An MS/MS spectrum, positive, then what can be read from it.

{"title": 1, "pepmass": 220.1057, "productMz": [68.0490, 82.0647, 84.0439, 84.0803, 85.0279, 96.0440, 110.0597, 128.0704, 156.0655, 174.0763], "i": [0.036, 0.689, 1.000, 0.036, 0.116, 0.032, 0.373, 0.396, 0.454, 0.202], "ion": ["", "C5H8N+", "C4H6NO+", "", "C4H5O2+", "", "C6H8NO+", "C6H10NO2+", "", "C8H11N2NaO+•"]}
ID: Ion C9H15N3NaO2+, likely [M+Na]+ of C9H15N3O2; structure open. Class: Carboxylic acids and derivatives. This scan alone may not settle the call. Eluted at 0.8 min.
Candidates for C9H15N3O2 [M+Na]+, with the chance of each: Hercynine, C[N+](C)(C)C(Cc1cnc[nH]1)C(=O)[O-], p=31%; 2-[ethyl(methyl)amino]-3-(1H-imidazol-5-yl)propanoic acid, CCN(C)C(Cc1cnc[nH]1)C(=O)O, p=9%; not listed, p=60%

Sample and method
Source: Amycolatopsis japonicum
Instrument: Orbitrap ID-X
Preparation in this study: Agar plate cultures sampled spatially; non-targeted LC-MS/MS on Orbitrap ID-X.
Genotype: EDDS gene deletion mutant
Setting: agar plate
Dataset: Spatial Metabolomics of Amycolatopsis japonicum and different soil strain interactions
